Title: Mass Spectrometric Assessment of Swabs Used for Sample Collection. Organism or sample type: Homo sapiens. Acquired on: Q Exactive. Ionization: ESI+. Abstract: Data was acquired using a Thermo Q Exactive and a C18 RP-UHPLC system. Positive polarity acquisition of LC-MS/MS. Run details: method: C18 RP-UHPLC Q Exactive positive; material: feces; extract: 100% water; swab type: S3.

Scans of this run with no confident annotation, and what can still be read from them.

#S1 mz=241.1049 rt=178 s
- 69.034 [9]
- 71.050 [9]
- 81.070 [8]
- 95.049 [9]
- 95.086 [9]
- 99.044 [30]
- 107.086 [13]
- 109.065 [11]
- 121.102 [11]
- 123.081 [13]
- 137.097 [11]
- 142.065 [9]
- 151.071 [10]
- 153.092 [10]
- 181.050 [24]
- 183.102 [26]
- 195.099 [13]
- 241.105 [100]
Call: Ion C10H18NaO5+, likely [M+Na]+ of C10H18O5; structure open.
Peaks: 69.034 C4H5O+; 71.050 C4H7O+; 81.070 C6H9+; 95.049 C6H7O+; 95.086 C7H11+; 99.044 C5H7O2+; 107.086 C8H11+; 109.065 C7H9O+; 121.102 C9H13+; 123.081 C8H11O+; 137.097 C9H13O+; 153.092 C9H13O2+; 183.102 C10H15O3+; 195.099 C9H16NaO3+; 241.105 precursor

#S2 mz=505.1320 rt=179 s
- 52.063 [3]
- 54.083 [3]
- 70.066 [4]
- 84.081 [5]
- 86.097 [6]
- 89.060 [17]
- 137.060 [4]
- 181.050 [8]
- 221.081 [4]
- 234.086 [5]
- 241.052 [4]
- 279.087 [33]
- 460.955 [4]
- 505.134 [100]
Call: Fragments with one fitting formula: 89.060 C4H9O2+, 86.097 C5H12N+, 84.081 C5H10N+, 70.066 C4H8N+. Possible markers: 89.060 (polyethylene glycol unit), 86.097 (leucine or isoleucine immonium), 84.081 (lysine or pipecolate immonium).

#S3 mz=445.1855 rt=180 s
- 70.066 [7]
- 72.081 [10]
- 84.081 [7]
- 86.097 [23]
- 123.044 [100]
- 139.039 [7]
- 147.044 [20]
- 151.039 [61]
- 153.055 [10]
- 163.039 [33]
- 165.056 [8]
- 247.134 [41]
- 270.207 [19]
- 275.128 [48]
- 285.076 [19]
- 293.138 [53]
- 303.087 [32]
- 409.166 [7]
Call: Fragments with one fitting formula: 153.055 C8H9O3+, 123.044 C7H7O2+, 86.097 C5H12N+, 84.081 C5H10N+, 72.081 C4H10N+, 70.066 C4H8N+. Possible markers: 86.097 (leucine or isoleucine immonium).

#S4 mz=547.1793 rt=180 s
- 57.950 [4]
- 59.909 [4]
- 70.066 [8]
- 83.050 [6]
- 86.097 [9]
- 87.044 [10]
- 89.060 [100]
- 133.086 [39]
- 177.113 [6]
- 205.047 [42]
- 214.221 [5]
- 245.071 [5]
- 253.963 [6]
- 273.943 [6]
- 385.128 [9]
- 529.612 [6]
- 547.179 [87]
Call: Ion C25H32NaO12+, likely [M+Na]+ of C25H32O12; structure open.
Peaks: 83.050 C5H7O+; 87.044 C4H7O2+; 89.060 C4H9O2+; 133.086 C6H13O3+; 177.113 C8H17O4+; 205.047 C9H10NaO4+; 385.128 C21H21O7+; 547.179 precursor
Possible structures for C25H32O12 [M+Na]+ (probability): 0.08 COc1cc(C2Oc3cc(CCCO)cc(OC4OC(CO)C(O)C(O)C4O)c3OC2CO)ccc1O; 0.07 COc1cc(C2Oc3cc(CCCO)cc(O)c3OC2CO)ccc1OC1OC(CO)C(O)C(O)C1O; 0.85 something else

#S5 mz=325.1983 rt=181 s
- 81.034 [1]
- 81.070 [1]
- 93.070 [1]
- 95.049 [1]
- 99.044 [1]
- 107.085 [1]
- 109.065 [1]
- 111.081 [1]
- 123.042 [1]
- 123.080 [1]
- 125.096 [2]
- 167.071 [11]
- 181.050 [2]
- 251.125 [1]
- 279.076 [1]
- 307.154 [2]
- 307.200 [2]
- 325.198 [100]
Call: Fragments with one fitting formula: 125.096 C8H13O+, 111.081 C7H11O+, 109.065 C7H9O+, 107.085 C8H11+, 99.044 C5H7O2+, 93.070 C7H9+, 81.070 C6H9+, 81.034 C5H5O+. Formula candidates: C16H30NaO5+ (80% of fragment height).

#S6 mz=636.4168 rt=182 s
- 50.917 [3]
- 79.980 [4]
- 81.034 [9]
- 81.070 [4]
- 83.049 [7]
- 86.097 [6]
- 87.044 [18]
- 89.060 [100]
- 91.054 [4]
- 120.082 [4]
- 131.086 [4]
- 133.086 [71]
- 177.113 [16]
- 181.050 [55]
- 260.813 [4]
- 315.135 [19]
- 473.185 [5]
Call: Ion formula probably C28H62NO14+.
Peaks: 81.034 C5H5O+; 81.070 C6H9+; 83.049 C5H7O+; 87.044 C4H7O2+; 89.060 C4H9O2+; 131.086 C10H11+; 133.086 C6H13O3+; 177.113 C8H17O4+; 181.050 C9H9O4+
Possible structures for C28H58O14 [M+NH4]+ (probability): 0.14 OCCOCCOCCOCCOCCOCCOCCCCOCCOCCOCCOCCOCCOCCO (in silico); 0.86 something else

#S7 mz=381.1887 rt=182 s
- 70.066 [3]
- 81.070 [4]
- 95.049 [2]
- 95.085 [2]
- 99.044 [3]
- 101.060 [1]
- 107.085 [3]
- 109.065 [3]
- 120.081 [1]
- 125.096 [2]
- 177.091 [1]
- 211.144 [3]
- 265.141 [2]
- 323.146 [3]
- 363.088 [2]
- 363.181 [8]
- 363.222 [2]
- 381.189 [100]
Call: Fragments with one fitting formula: 125.096 C8H13O+, 120.081 C8H10N+, 109.065 C7H9O+, 107.085 C8H11+, 101.060 C5H9O2+, 99.044 C5H7O2+, 95.085 C7H11+, 95.049 C6H7O+, 81.070 C6H9+, 70.066 C4H8N+. Possible markers: 120.081 (phenylalanine immonium), 70.066 (proline immonium).

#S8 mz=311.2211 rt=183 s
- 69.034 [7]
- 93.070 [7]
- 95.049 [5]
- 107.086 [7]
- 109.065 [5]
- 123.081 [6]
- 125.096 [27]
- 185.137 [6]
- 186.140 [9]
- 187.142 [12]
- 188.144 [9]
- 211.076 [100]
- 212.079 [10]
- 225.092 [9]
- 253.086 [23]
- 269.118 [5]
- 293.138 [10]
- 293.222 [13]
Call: Ion formula C18H31O4+; adduct and structure open. This scan alone may not settle the call. Much of the strong signal is not assigned to this ion.

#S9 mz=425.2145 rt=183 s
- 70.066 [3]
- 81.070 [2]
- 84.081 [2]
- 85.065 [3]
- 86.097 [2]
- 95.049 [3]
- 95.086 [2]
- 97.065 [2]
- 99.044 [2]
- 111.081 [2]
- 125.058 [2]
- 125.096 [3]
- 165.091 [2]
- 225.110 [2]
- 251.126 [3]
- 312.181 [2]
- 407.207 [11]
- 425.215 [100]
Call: Fragments with one fitting formula: 111.081 C7H11O+, 99.044 C5H7O2+, 95.086 C7H11+, 95.049 C6H7O+, 86.097 C5H12N+, 85.065 C5H9O+, 84.081 C5H10N+, 81.070 C6H9+, 70.066 C4H8N+. Possible markers: 86.097 (leucine or isoleucine immonium), 84.081 (lysine or pipecolate immonium), 70.066 (proline immonium).

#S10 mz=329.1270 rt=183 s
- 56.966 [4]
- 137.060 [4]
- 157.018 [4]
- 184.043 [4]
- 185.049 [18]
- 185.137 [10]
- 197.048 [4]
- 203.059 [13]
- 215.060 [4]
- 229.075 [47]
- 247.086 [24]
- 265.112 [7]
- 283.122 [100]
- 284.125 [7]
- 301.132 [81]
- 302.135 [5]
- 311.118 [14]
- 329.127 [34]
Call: Likely metal adduct ion.

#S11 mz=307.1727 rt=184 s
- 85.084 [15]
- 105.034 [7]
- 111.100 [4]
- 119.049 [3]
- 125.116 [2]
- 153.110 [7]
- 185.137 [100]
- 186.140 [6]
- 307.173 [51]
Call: Formula candidates: C18H27O2S+ (65% of fragment height). Under C18H27O2S+: main product ions: 185.137 C11H21S+, 105.034 C7H5O+.

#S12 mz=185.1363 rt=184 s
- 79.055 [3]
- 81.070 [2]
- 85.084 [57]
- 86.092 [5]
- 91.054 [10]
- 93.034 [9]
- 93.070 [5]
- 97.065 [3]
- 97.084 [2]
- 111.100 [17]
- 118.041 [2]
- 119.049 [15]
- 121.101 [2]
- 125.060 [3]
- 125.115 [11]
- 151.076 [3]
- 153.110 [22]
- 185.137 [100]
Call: Neutral losses: CH4O to 153.110, C2H4O2 to 125.115.

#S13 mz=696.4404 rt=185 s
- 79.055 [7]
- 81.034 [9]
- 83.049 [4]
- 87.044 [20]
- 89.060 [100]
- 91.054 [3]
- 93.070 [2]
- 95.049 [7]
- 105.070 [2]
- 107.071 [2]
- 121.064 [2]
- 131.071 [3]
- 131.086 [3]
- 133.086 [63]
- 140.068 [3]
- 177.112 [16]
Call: Tentatively HO-PEG15-OH, OCCOCCOCCOCCOCCOCCOCCOCCOCCOCCOCCOCCOCCOCCOCCO (C30H62O16, [M+NH4]+).
Peaks: 79.055 C6H7+; 81.034 C5H5O+; 83.049 C5H7O+; 87.044 C4H7O2+; 89.060 C4H9O2+; 95.049 C6H7O+; 133.086 C6H13O3+; 177.112 C8H17O4+
Possible structures for C30H62O16 [M+NH4]+ (probability): 0.57 HO-PEG15-OH, OCCOCCOCCOCCOCCOCCOCCOCCOCCOCCOCCOCCOCCOCCOCCO; 0.43 something else

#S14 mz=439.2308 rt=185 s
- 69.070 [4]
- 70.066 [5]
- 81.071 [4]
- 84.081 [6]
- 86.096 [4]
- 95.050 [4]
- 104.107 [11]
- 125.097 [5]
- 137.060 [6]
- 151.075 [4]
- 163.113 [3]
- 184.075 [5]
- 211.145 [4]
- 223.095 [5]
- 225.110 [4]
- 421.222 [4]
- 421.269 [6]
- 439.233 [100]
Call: Neutral losses: H2O to 421.222. Fragments with one fitting formula: 163.113 C11H15O+, 125.097 C8H13O+, 104.107 C5H14NO+, 95.050 C6H7O+, 86.096 C5H12N+, 84.081 C5H10N+, 81.071 C6H9+, 70.066 C4H8N+, 69.070 C5H9+. Possible markers: 104.107 (choline), 84.081 (lysine or pipecolate immonium), 70.066 (proline immonium).

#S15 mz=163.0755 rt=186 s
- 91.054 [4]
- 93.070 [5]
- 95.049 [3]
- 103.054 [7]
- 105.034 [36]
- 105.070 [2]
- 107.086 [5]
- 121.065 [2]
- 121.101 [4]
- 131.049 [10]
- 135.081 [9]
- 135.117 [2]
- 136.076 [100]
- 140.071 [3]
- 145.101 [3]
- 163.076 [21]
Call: Ion formula C10H11O2+; adduct and structure open. Much of the strong signal is not assigned to this ion.

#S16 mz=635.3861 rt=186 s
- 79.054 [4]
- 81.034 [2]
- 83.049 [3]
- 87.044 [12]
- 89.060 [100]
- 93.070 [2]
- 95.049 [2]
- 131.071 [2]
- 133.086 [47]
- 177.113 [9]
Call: [M+H]+ of C28H58O15; probably HO-PEG14-OH, OCCOCCOCCOCCOCCOCCOCCOCCOCCOCCOCCOCCOCCOCCO or a near isomer. Likely class: Organooxygen compounds.
Peaks: 87.044 C4H7O2+; 89.060 C4H9O2+; 133.086 C6H13O3+; 177.113 C8H17O4+
Possible structures for C28H58O15 [M+H]+ (probability): 0.41 HO-PEG14-OH, OCCOCCOCCOCCOCCOCCOCCOCCOCCOCCOCCOCCOCCOCCO; 0.59 something else

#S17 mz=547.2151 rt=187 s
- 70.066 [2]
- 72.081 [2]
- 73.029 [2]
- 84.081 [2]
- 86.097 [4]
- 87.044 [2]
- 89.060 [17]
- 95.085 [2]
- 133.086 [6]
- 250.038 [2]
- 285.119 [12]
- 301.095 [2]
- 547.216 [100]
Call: Fragments with one fitting formula: 133.086 C6H13O3+, 95.085 C7H11+, 89.060 C4H9O2+, 87.044 C4H7O2+, 86.097 C5H12N+, 84.081 C5H10N+, 73.029 C3H5O2+, 72.081 C4H10N+, 70.066 C4H8N+. Possible markers: 133.086 (polyethylene glycol unit), 89.060 (polyethylene glycol unit), 86.097 (leucine or isoleucine immonium).

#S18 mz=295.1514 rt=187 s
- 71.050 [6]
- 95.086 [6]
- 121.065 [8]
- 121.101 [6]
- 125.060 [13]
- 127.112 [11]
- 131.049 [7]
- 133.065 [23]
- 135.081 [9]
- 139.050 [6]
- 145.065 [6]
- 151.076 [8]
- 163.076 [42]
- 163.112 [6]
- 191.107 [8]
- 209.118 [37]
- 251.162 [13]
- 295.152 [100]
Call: Ion C14H24NaO5+, likely [M+Na]+ of C14H24O5; structure open.
Peaks: 71.050 C4H7O+; 95.086 C7H11+; 121.065 C8H9O+; 121.101 C9H13+; 125.060 C7H9O2+; 127.112 C8H15O+; 131.049 C9H7O+; 133.065 C9H9O+; 135.081 C9H11O+; 145.065 C10H9O+; 151.076 C9H11O2+; 163.112 C11H15O+; 191.107 C12H15O2+; 209.118 C12H17O3+; 251.162 C13H24NaO3+; 295.152 precursor

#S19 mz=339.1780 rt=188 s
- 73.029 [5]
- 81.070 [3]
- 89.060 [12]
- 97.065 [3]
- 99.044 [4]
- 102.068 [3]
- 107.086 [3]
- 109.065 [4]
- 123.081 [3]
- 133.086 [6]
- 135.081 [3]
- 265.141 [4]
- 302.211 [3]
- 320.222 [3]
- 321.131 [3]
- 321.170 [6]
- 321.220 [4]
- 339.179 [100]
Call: Fragments with one fitting formula: 135.081 C9H11O+, 133.086 C6H13O3+, 123.081 C8H11O+, 109.065 C7H9O+, 107.086 C8H11+, 99.044 C5H7O2+, 97.065 C6H9O+, 89.060 C4H9O2+, 81.070 C6H9+, 73.029 C3H5O2+. Possible markers: 133.086 (polyethylene glycol unit), 89.060 (polyethylene glycol unit).

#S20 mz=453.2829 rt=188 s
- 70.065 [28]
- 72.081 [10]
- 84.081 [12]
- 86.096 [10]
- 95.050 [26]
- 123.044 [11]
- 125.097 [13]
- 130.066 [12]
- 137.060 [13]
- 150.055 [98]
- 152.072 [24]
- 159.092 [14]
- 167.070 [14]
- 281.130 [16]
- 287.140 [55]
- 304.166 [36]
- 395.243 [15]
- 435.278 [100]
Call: Fragments with one fitting formula: 159.092 C10H11N2+, 130.066 C9H8N+, 125.097 C8H13O+, 123.044 C7H7O2+, 95.050 C6H7O+, 86.096 C5H12N+, 84.081 C5H10N+, 72.081 C4H10N+, 70.065 C4H8N+. Possible markers: 70.065 (proline immonium).

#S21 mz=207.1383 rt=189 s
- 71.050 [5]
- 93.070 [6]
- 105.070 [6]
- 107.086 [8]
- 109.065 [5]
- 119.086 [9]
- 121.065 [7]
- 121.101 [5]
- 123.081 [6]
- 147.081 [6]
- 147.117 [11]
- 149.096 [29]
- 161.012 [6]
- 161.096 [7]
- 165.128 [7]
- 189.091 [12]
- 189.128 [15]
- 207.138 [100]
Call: Ion C13H19O2+, likely [M+H]+ of C13H18O2; structure open.
Peaks: 71.050 C4H7O+; 93.070 C7H9+; 105.070 C8H9+; 107.086 C8H11+; 109.065 C7H9O+; 119.086 C9H11+; 121.065 C8H9O+; 121.101 C9H13+; 123.081 C8H11O+; 147.081 C10H11O+; 147.117 C11H15+; 149.096 C10H13O+; 161.096 C11H13O+; 165.128 C11H17O+; 189.128 C13H17O+; 207.138 precursor
Possible structures for C13H18O2 [M+H]+ (probability): 0.07 4-Oxo-b-ionone, CC(=O)C=CC1=C(C)C(=O)CCC1(C)C; 0.06 CC1=CCC2(O1)C(C)=CC(=O)CC2(C)C; 0.05 3,5,5-trimethyl-4-[(E)-3-oxobut-1-enyl]cyclohex-3-en-1-one, CC(=O)C=CC1=C(C)CC(=O)CC1(C)C; 0.82 something else

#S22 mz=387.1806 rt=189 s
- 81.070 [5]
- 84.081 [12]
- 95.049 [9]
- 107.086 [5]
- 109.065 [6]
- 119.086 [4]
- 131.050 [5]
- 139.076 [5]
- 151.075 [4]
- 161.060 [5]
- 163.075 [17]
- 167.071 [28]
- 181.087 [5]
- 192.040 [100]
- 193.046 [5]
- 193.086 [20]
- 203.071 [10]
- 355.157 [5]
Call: Fragments with one fitting formula: 109.065 C7H9O+, 107.086 C8H11+, 95.049 C6H7O+, 84.081 C5H10N+, 81.070 C6H9+.

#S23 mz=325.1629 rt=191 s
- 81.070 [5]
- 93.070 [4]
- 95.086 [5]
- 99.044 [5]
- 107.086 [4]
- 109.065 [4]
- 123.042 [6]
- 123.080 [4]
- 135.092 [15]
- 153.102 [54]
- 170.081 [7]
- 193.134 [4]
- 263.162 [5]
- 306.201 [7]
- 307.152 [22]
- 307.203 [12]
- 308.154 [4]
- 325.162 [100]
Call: Ion formula probably C15H26NaO6+. This scan alone may not settle the call.

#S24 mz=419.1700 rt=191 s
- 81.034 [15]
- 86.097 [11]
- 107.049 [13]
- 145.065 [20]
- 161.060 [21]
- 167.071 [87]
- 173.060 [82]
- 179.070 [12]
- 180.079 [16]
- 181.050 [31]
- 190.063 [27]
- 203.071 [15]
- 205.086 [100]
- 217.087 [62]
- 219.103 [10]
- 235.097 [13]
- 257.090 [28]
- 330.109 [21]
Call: Fragments with one fitting formula: 107.049 C7H7O+, 86.097 C5H12N+, 81.034 C5H5O+.

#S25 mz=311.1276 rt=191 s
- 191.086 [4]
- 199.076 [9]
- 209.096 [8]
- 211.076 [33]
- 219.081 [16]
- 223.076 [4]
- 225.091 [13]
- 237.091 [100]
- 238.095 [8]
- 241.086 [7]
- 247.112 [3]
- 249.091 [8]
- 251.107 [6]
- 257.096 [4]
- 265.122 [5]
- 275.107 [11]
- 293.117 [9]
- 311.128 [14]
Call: Ion C19H19O4+, likely [M+H]+ of C19H18O4; structure open.
Peaks: 199.076 C13H11O2+; 209.096 C15H13O+; 211.076 C14H11O2+; 219.081 C16H11O+; 225.091 C15H13O2+; 237.091 C16H13O2+; 241.086 C15H13O3+; 249.091 C17H13O2+; 251.107 C17H15O2+; 265.122 C18H17O2+; 275.107 C19H15O2+; 293.117 C19H17O3+; 311.128 precursor
Possible structures for C19H18O4 [M+H]+ (probability): 0.18 O=C1CCc2ccc(O)c(c2)-c2cc(ccc2O)CCC2OC12; 0.07 O=C1C=CCCc2ccc(O)c(c2)-c2cc(ccc2O)CC1O; 0.05 O=C1Cc2ccc(O)c(c2)-c2cc(ccc2O)CCCC2OC12; 0.03 O=C1C=CC(O)Cc2ccc(O)c(c2)-c2cc(ccc2O)CC1; 0.67 something else
